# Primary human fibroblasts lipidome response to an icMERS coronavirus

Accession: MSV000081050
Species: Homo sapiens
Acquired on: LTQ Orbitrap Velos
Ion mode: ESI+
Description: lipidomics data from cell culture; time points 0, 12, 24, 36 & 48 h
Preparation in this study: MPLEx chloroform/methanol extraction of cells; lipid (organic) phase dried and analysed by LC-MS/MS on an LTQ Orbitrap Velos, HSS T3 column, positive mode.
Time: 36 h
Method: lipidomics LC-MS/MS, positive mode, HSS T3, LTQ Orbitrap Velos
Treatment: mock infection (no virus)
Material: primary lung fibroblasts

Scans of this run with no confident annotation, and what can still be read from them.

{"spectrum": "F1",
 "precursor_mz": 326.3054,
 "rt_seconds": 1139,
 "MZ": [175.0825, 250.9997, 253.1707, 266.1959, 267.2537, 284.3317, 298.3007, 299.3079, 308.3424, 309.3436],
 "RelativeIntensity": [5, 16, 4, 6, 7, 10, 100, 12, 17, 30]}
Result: Best ion formula, uncertain: C20H40NO2+. Much of the strong signal is not assigned to this ion.

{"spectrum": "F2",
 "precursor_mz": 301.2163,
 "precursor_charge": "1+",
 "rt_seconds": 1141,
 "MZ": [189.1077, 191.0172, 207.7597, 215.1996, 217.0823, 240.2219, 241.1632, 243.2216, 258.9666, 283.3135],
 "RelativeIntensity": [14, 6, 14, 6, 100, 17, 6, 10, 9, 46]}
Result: Composition C20H29O2+; not identified further. A better scan would help confirm this. Much of the strong signal is not assigned to this ion.

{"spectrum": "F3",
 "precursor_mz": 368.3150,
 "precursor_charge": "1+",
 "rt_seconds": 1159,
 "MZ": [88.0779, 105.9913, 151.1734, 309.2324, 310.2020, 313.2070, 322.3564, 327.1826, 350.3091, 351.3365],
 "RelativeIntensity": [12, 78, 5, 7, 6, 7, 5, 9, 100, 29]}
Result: Composition C22H42NO3+; not identified further. A better scan would help confirm this.

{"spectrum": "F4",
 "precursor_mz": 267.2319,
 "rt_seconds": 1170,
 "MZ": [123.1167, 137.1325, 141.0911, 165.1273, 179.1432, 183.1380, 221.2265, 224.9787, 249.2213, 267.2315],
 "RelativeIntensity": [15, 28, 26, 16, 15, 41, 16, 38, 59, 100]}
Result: C17H31O2+; most likely C17H30O2 as [M+H]+. No structure assigned.
Structure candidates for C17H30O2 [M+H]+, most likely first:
22% 4-dodecyl-2-methyl-2H-furan-5-one, CCCCCCCCCCCCC1=CC(C)OC1=O
7% Capensifuranone, CCCC(C)CC(C)CC(C)C1OC(=O)C(C)=C1C
6% 2-heptyl-4-hexyl-2H-furan-5-one, CCCCCCCC1C=C(CCCCCC)C(=O)O1
65% other
Peak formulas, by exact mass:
m/z 267.2315 precursor
m/z 249.2213 C17H29O+ loss of H2O
m/z 221.2265 C16H29+ loss of CH2O2
m/z 183.1380 C11H19O2+ loss of C6H12
m/z 179.1432 C12H19O+ loss of C5H12O
m/z 165.1273 C11H17O+ loss of C6H14O
m/z 141.0911 C8H13O2+ loss of C9H18
m/z 137.1325 C10H17+ loss of C7H14O2
m/z 123.1167 C9H15+ loss of C8H16O2

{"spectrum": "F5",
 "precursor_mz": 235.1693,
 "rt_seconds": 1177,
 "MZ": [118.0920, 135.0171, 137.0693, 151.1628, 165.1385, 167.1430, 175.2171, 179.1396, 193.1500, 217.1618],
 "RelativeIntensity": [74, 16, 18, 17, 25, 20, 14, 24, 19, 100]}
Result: Best ion formula, uncertain: C15H23O2+. Much of the strong signal is not assigned to this ion.

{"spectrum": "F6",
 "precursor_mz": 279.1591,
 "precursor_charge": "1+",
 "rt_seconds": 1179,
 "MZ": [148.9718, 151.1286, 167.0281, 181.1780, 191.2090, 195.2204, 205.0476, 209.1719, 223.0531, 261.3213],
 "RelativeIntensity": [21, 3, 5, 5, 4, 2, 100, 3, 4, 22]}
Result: Composition C16H23O4+; not identified further. A better scan would help confirm this. Much of the strong signal is not assigned to this ion.

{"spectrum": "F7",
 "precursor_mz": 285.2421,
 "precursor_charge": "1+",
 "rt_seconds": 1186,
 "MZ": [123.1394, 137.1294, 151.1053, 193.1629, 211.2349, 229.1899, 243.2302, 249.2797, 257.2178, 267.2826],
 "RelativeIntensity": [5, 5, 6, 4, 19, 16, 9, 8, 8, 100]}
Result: Composition C17H33O3+; not identified further. A better scan would help confirm this. Much of the strong signal is not assigned to this ion.

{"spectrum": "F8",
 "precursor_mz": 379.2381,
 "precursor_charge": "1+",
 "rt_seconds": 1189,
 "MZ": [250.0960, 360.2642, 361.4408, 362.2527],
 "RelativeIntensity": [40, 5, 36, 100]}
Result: Composition C24H31N2O2+; not identified further. A better scan would help confirm this. Much of the strong signal is not assigned to this ion.

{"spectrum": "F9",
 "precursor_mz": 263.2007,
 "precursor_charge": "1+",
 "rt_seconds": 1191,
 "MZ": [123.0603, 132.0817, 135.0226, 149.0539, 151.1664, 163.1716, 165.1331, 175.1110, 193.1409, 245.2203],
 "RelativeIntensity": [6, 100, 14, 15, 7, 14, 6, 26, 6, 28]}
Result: Composition C17H27O2+; not identified further. A better scan would help confirm this. Much of the strong signal is not assigned to this ion.

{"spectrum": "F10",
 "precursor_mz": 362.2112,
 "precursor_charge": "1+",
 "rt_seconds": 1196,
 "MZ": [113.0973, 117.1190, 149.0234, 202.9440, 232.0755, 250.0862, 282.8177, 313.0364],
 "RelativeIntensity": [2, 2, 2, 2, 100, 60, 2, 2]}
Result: Tentatively Octocrylene, CCCCC(CC)COC(=O)C(C#N)=C(c1ccccc1)c1ccccc1 (C24H27NO2, [M+H]+).
Structure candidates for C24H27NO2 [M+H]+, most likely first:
66% Octocrylene, CCCCC(CC)COC(=O)C(C#N)=C(c1ccccc1)c1ccccc1
4% octyl 2-cyano-3,3-diphenylprop-2-enoate, CCCCCCCCOC(=O)C(C#N)=C(c1ccccc1)c1ccccc1
30% other
Peak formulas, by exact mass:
m/z 250.0862 C16H12NO2+ loss of C8H16
m/z 232.0755 C16H10NO+ loss of C8H18O

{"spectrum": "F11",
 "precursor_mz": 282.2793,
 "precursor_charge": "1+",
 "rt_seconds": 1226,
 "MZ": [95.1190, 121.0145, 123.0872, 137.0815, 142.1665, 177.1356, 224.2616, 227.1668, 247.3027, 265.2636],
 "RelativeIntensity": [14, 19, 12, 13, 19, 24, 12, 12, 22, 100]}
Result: Best ion formula, uncertain: C18H36NO+. Much of the strong signal is not assigned to this ion.

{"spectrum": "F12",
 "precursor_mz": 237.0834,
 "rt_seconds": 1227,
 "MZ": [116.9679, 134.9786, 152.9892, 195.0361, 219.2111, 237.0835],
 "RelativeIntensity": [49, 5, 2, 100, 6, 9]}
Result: Reads as calcium adduct ion (CaC8H21O3S+).

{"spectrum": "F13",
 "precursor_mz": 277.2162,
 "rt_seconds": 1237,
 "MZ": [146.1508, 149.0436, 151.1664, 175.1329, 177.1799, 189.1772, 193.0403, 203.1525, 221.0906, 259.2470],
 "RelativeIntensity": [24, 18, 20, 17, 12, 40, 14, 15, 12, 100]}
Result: Composition C18H29O2+; not identified further. A better scan would help confirm this. Much of the strong signal is not assigned to this ion.

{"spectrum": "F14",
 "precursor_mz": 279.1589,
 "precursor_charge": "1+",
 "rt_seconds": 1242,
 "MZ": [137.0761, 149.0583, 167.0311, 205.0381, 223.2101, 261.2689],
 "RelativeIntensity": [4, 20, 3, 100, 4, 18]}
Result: Composition C16H23O4+; not identified further. A better scan would help confirm this. Much of the strong signal is not assigned to this ion.

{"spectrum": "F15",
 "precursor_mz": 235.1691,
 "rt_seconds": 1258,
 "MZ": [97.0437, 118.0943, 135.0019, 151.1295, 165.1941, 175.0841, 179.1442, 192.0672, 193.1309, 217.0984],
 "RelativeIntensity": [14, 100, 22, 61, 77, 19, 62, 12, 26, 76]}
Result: Best ion formula, uncertain: C15H23O2+. A better scan would help confirm this. Much of the strong signal is not assigned to this ion.

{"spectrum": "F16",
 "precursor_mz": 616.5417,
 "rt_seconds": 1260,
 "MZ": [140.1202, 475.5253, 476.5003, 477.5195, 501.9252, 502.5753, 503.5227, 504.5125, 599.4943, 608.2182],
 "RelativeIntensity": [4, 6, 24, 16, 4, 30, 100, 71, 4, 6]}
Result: Best ion formula, uncertain: C36H72NO6+. What was isolated is the M+2 isotope of that ion.

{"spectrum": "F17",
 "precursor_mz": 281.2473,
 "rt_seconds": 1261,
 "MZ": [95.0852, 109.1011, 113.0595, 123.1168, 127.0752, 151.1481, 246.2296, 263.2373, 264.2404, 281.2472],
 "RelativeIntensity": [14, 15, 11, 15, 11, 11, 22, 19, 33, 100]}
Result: Composition C18H33O2+; not identified further.
Peak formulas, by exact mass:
m/z 281.2472 precursor
m/z 263.2373 C18H31O+ loss of H2O
m/z 151.1481 C11H19+ loss of C7H14O2
m/z 127.0752 C7H11O2+ loss of C11H22
m/z 123.1168 C9H15+ loss of C9H18O2
m/z 113.0595 C6H9O2+ loss of C12H24
m/z 109.1011 C8H13+ loss of C10H20O2
m/z 95.0852 C7H11+ loss of C11H22O2

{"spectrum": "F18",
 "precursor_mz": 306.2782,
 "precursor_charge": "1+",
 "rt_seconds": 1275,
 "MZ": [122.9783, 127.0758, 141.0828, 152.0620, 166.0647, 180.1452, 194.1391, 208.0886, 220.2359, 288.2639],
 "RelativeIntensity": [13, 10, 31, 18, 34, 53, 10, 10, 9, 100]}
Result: Best ion formula, uncertain: C20H36NO+.

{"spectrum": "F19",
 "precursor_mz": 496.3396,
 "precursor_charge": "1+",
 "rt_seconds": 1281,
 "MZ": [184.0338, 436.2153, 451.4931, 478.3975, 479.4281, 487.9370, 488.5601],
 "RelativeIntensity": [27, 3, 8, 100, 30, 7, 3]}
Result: Composition C24H51NO7P+; not identified further. A better scan would help confirm this. Much of the strong signal is not assigned to this ion.

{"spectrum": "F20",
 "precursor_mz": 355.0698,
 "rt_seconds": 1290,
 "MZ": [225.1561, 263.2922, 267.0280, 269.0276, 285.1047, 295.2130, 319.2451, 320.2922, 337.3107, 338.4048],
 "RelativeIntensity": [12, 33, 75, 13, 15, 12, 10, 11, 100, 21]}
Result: Likely siloxane background ion. A better scan would help confirm this.

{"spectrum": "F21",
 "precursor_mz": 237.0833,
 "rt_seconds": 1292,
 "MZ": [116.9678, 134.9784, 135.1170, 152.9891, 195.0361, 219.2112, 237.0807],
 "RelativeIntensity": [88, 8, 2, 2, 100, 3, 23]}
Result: Reads as calcium adduct ion (CaC8H21O3S+).

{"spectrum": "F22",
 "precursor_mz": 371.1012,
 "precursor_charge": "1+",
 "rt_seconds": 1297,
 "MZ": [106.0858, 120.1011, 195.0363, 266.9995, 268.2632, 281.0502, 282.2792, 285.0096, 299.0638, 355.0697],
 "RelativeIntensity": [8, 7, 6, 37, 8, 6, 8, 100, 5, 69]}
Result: Likely siloxane background ion. A better scan would help confirm this.

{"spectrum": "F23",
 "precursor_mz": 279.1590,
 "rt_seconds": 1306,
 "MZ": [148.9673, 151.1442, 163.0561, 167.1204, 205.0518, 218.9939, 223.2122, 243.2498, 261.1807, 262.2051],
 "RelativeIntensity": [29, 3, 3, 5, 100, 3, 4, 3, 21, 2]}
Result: Composition C16H23O4+; not identified further. A better scan would help confirm this. Much of the strong signal is not assigned to this ion.

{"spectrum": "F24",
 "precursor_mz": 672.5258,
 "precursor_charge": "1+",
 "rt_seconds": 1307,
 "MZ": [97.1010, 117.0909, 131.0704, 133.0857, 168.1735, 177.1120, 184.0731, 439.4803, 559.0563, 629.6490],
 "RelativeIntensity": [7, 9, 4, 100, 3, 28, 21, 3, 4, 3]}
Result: Tentatively CCCCCCCCCCCCCCOCCOCCOCCOCCOCCOCCOCCOCCOCCOCCO or a related isomer (C34H70O11, [M+NH4]+). Likely class: Organooxygen compounds.
Structure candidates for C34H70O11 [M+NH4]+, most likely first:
38% CCCCCCCCCCCCCCOCCOCCOCCOCCOCCOCCOCCOCCOCCOCCO
62% other
Peak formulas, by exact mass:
m/z 184.0731 C9H12O4+•
m/z 177.1120 C8H17O4+
m/z 133.0857 C6H13O3+
m/z 117.0909 C6H13O2+
m/z 97.1010 C7H13+

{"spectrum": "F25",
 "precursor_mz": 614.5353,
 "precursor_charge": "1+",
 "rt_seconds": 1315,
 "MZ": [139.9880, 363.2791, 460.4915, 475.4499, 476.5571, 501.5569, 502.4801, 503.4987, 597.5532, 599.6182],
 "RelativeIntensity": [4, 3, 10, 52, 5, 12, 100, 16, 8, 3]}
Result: Best ion formula, uncertain: C36H72NO6+. A better scan would help confirm this.

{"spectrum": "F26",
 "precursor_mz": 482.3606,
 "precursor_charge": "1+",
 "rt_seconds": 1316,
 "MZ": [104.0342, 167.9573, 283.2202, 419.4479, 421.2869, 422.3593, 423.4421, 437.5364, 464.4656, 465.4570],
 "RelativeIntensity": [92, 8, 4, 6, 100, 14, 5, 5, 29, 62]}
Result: Composition C24H53NO6P+; not identified further. A better scan would help confirm this. Much of the strong signal is not assigned to this ion.

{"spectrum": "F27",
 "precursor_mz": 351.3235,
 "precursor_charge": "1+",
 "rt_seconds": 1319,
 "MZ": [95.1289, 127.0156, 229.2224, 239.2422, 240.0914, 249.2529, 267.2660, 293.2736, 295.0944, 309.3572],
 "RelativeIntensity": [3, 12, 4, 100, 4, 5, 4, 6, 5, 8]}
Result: Best ion formula, uncertain: C19H39N6+. A better scan would help confirm this. Much of the strong signal is not assigned to this ion.

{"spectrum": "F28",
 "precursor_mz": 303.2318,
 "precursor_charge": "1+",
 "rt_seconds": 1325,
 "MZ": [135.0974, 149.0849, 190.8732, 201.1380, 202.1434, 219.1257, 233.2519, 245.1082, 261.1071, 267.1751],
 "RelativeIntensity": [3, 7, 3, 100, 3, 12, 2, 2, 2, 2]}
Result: Composition C20H31O2+; not identified further. A better scan would help confirm this. Much of the strong signal is not assigned to this ion.

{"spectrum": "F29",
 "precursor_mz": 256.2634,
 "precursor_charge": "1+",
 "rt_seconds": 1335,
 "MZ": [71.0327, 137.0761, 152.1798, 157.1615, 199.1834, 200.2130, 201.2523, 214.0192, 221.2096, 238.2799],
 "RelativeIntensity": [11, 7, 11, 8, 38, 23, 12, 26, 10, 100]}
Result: Best ion formula, uncertain: C16H34NO+. Much of the strong signal is not assigned to this ion.

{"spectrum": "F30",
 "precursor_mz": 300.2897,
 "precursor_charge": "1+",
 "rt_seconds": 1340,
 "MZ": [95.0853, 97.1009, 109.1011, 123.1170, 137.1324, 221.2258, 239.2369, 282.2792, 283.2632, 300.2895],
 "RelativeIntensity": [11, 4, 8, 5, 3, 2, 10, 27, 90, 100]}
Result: Likely Palmitoylethanolamide, CCCCCCCCCCCCCCCC(=O)NCCO or a close isomer (C18H37NO2, [M+H]+).
Structure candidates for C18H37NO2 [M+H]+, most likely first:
74% Palmitoylethanolamide, CCCCCCCCCCCCCCCC(=O)NCCO
4% 2-aminoethyl hexadecanoate, CCCCCCCCCCCCCCCC(=O)OCCN
22% other
Peak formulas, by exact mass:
m/z 300.2895 precursor
m/z 283.2632 C18H35O2+ loss of NH3
m/z 282.2792 C18H36NO+ loss of H2O
m/z 239.2369 C16H31O+ loss of C2H7NO
m/z 123.1170 C9H15+ loss of C9H23NO2
m/z 109.1011 C8H13+ loss of C10H25NO2
m/z 97.1009 C7H13+
m/z 95.0853 C7H11+
